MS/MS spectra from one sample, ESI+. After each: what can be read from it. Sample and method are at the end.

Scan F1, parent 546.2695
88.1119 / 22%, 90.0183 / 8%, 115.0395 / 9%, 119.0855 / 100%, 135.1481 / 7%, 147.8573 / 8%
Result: Formula candidates: C29H40NO9+ (score 0.59, explains 67%). Under C29H40NO9+: fragments: 119.0855 C9H11+, 115.0395 C5H7O3+. It comes off at 1.4 min. CE 30.

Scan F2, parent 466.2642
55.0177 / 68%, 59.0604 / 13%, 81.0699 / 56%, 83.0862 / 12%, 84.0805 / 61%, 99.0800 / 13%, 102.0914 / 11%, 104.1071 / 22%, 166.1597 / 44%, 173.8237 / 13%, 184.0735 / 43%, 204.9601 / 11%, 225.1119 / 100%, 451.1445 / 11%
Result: By mass alone: 104.1071 C5H14NO+, 102.0914 C5H12NO+, 99.0800 C6H11O+, 84.0805 C5H10N+, 81.0699 C6H9+, 59.0604 C2H7N2+, 55.0177 C3H3O+. Commonly read as 104.1071 (choline), 84.0805 (lysine or pipecolate immonium), though other structures fit. The spectrum may be mixed. It comes off at 1.4 min. CE 30.

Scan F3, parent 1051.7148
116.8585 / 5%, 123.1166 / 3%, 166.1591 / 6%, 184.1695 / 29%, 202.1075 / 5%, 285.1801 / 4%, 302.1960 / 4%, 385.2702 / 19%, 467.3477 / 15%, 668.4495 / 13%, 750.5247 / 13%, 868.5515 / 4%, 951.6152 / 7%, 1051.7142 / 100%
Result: By mass alone: 166.1591 C11H20N+, 123.1166 C9H15+. It comes off at 1.5 min. CE 30.

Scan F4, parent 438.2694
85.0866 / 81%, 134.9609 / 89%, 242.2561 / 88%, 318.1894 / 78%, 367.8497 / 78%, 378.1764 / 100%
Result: Ion formula probably C20H40NO9+. This ion alone may not settle the call. The spectrum may be mixed. It comes off at 1.5 min. CE 30.

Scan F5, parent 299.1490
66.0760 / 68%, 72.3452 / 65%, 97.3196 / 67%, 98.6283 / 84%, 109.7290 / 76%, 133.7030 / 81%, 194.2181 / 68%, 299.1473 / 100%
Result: Ion formula probably C15H23O6+. This ion alone may not settle the call. Much of the strong signal is not assigned to this ion. The spectrum may be mixed. It comes off at 1.5 min. CE 30.

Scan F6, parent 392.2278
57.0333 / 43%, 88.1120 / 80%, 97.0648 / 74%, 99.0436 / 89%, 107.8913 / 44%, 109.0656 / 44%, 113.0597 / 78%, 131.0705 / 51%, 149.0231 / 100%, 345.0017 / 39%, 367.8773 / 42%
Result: Ion formula probably C18H34NO8+. Estimated probability 0.80. The spectrum may be mixed. It comes off at 1.5 min. CE 30.
Peak formulas, by exact mass: m/z 57.0333 C3H5O+; m/z 88.1120 C5H14N+; m/z 97.0648 C6H9O+; m/z 99.0436 C5H7O2+; m/z 113.0597 C6H9O2+; m/z 131.0705 C6H11O3+; m/z 149.0231 C8H5O3+

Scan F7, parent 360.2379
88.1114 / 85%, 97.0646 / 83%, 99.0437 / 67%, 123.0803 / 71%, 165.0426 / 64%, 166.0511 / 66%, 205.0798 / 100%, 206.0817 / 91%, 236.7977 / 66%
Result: Ion formula probably C18H34NO6+. This scan alone may not settle the call. Estimated probability 0.80. The spectrum may be mixed. It comes off at 1.4 min. CE 30.
Peak formulas, by exact mass: m/z 88.1114 C5H14N+; m/z 97.0646 C6H9O+; m/z 99.0437 C5H7O2+; m/z 123.0803 C8H11O+; m/z 165.0426 C8H7NO3+•

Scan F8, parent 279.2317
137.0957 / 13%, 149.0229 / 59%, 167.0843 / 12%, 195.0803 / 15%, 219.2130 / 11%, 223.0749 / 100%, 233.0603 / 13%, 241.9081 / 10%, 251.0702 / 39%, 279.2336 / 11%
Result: Composition C18H31O2+; not identified further. This scan alone may not settle the call. Much of the strong signal is not assigned to this ion. The spectrum may be mixed. It comes off at 1.5 min. CE 30.

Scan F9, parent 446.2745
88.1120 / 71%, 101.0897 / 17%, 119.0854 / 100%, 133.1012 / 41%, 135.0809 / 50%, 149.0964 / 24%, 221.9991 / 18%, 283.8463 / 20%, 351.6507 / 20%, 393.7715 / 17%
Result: By mass alone: 133.1012 C10H13+, 119.0854 C9H11+, 88.1120 C5H14N+. The spectrum may be mixed. It comes off at 1.5 min. CE 30.

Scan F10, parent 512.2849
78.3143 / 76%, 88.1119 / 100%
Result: Ion formula probably C26H42NO9+. This scan alone may not settle the call. Estimated probability 0.80. It comes off at 1.4 min. CE 30.

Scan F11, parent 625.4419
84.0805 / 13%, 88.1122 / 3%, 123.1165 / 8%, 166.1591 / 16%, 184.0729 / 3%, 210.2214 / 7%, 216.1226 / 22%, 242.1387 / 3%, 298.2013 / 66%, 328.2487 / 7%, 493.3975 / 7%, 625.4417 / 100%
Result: Formula candidates: C34H61N2O8+ (score 0.72, explains 93%). Under C34H61N2O8+: assigned ions: 298.2013 C16H28NO4+, 242.1387 C12H20NO4+, 216.1226 C10H18NO4+, 210.2214 C14H28N+, 166.1591 C11H20N+, 123.1165 C9H15+, 88.1122 C5H14N+, 84.0805 C5H10N+. It comes off at 1.5 min. CE 30.

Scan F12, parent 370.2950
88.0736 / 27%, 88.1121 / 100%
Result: Composition C21H40NO4+; not identified further. This scan alone may not settle the call. Estimated probability 0.95. The spectrum may be mixed. It comes off at 1.5 min. CE 30.
Peak formulas, by exact mass: m/z 88.1121 C5H14N+

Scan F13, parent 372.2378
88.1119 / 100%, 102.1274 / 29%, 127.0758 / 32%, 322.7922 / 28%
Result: Ion formula probably C19H34NO6+. Estimated probability 0.54. The spectrum may be mixed. It comes off at 1.4 min. CE 30.
Peak formulas, by exact mass: m/z 88.1119 C5H14N+; m/z 102.1274 C6H16N+; m/z 127.0758 C7H11O2+

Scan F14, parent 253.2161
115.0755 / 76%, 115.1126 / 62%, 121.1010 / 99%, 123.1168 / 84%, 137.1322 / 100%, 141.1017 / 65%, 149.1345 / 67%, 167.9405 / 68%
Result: Ion formula probably C16H29O2+. Estimated probability 0.86. The spectrum may be mixed. It comes off at 1.4 min. CE 30.
Possible structures for C16H28O2 [M+H]+ (probability): 0.16 12-methoxy-3,7,11-trimethyldodeca-1,6,10-trien-3-ol, C=CC(C)(O)CCC=C(C)CCC=C(C)COC; 0.08 Linalyl hexanoate, C=CC(C)(CCC=C(C)C)OC(=O)CCCCC; 0.76 other
Peak formulas, by exact mass: m/z 115.0755 C6H11O2+; m/z 121.1010 C9H13+; m/z 123.1168 C9H15+; m/z 137.1322 C10H17+

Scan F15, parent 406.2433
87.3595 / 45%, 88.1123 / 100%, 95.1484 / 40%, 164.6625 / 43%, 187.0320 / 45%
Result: Ion formula probably C19H36NO8+. This scan alone may not settle the call. Estimated probability 0.83. It comes off at 1.4 min. CE 30.
Peak formulas, by exact mass: m/z 88.1123 C5H14N+

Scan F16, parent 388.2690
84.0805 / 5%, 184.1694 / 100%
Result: Ion formula probably C20H38NO6+. This scan alone may not settle the call. Estimated probability 0.75. The spectrum may be mixed. It comes off at 1.5 min. CE 30.
Peak formulas, by exact mass: m/z 84.0805 C5H10N+; m/z 184.1694 C11H22NO+

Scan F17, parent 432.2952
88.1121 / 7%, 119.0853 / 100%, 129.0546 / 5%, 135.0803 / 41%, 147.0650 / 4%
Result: Formula candidates: C22H42NO7+ (score 0.92, explains 90%). Under C22H42NO7+: assigned ions: 147.0650 C6H11O4+, 135.0803 C9H11O+, 129.0546 C6H9O3+, 119.0853 C9H11+. The spectrum may be mixed. It comes off at 1.5 min. CE 30.

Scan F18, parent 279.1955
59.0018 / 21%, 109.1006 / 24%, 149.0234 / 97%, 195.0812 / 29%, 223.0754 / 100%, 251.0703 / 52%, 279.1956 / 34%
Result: Ion formula probably C17H27O3+. This scan alone may not settle the call. The spectrum may be mixed. It comes off at 1.4 min. CE 30.

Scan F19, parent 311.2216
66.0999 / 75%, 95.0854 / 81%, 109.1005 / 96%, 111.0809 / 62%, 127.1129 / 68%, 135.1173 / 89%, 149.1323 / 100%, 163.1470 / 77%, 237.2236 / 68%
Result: Ion formula probably C18H31O4+. Estimated probability 0.87. The spectrum may be mixed. It comes off at 1.4 min. CE 30.
Possible structures for C18H30O4 [M+H]+ (probability): 0.10 CC(C)=CCCC(C)=CCCC(C)=CCOC(=O)C(O)CO; 0.90 other
Peak formulas, by exact mass: m/z 95.0854 C7H11+; m/z 109.1005 C8H13+; m/z 111.0809 C7H11O+; m/z 135.1173 C10H15+; m/z 149.1323 C11H17+; m/z 163.1470 C12H19+

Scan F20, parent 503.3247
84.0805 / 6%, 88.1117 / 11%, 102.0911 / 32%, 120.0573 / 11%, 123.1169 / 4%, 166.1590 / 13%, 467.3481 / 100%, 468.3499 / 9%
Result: Formula candidates: C26H48ClN2O5+ (score 0.09, explains 78%). Mass differences fit HCl to 467.3481. By mass alone: 166.1590 C11H20N+, 102.0911 C5H12NO+, 88.1117 C5H14N+, 84.0805 C5H10N+. It comes off at 1.4 min. CE 30.

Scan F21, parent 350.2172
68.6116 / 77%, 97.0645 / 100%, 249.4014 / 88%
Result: Ion formula probably C16H32NO7+. This scan alone may not settle the call. Much of the strong signal is not assigned to this ion. It comes off at 1.4 min. CE 30.

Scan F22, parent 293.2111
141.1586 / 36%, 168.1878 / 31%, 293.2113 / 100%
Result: Ion formula probably C18H29O3+. This scan alone may not settle the call. The spectrum may be mixed. It comes off at 1.5 min. CE 30.

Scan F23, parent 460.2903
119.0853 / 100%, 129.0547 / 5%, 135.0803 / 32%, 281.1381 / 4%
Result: Ion formula probably C23H42NO8+. The call may need more than this one scan. Estimated probability 0.60. The spectrum may be mixed. It comes off at 1.5 min. CE 30.
Peak formulas, by exact mass: m/z 119.0853 C9H11+; m/z 129.0547 C6H9O3+; m/z 135.0803 C9H11O+

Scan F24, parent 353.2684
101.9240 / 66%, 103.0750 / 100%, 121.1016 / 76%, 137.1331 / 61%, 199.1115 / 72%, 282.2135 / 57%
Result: Composition C21H37O4+; not identified further. This scan alone may not settle the call. Estimated probability 0.93. The spectrum may be mixed. It comes off at 1.5 min. CE 30.
Possible structures for C21H36O4 [M+H]+ (probability): 0.25 Montanol, CC(=CC(=O)C(C)CCCC1(C)OCC(=CCO)CCC1O)C(C)C; 0.12 C=C(CC(=O)C(C)CCCC1(C)OCC(=CCO)CCC1O)C(C)C; 0.07 C=C(CC(=O)C(C)CCCC1(C)OC1CCC(=CCO)CO)C(C)C; 0.06 CC(C)=C(C)CC(=O)C(C)CCCC1(C)OC1CCC(=CCO)CO; 0.50 other
Peak formulas, by exact mass: m/z 103.0750 C5H11O2+; m/z 121.1016 C9H13+; m/z 137.1331 C10H17+

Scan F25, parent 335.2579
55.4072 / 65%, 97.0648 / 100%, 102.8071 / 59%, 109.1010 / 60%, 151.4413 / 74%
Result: Ion formula probably C21H35O3+. This scan alone may not settle the call. The spectrum may be mixed. It comes off at 1.5 min. CE 30.

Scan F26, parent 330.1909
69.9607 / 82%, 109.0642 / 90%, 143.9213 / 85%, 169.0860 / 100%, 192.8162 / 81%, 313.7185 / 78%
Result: Ion formula probably C16H28NO6+. Much of the strong signal is not assigned to this ion. The spectrum may be mixed. It comes off at 1.4 min. CE 30.

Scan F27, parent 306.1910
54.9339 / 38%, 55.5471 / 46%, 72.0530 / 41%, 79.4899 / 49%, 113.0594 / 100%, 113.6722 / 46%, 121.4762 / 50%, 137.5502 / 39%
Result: Ion formula probably C14H28NO6+. Much of the strong signal is not assigned to this ion. The spectrum may be mixed. It comes off at 1.5 min. CE 30.

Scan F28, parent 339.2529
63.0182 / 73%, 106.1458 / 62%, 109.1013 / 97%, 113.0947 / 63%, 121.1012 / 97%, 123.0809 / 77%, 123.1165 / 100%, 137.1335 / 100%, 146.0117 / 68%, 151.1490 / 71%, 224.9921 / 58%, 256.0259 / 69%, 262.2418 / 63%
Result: Ion formula probably C20H35O4+. The spectrum may be mixed. It comes off at 1.5 min. CE 30.

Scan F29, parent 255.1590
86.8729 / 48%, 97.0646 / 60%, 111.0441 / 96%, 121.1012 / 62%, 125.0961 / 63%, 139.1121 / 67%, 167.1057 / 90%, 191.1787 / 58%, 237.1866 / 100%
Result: Ion formula probably C14H23O4+. This scan alone may not settle the call. Estimated probability 0.73. The spectrum may be mixed. It comes off at 1.4 min. CE 30.
Peak formulas, by exact mass: m/z 97.0646 C6H9O+; m/z 111.0441 C6H7O2+; m/z 121.1012 C9H13+; m/z 125.0961 C8H13O+; m/z 139.1121 C9H15O+; m/z 167.1057 C10H15O2+ loss of C4H8O2

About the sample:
Organism: Caenorhabditis elegans
Acquired on: Thermo Orbitrap ID-X Tribrid
Genotype: osm-8(dr170) mutant
Method: positive mode lipidomics, C18
Material: whole worms (day 1 adults)
Time: day 1 adult
Medium: NGM plates with OP50, 51 mM NaCl
This injection: sample source: C.Elegans tissue
Dataset: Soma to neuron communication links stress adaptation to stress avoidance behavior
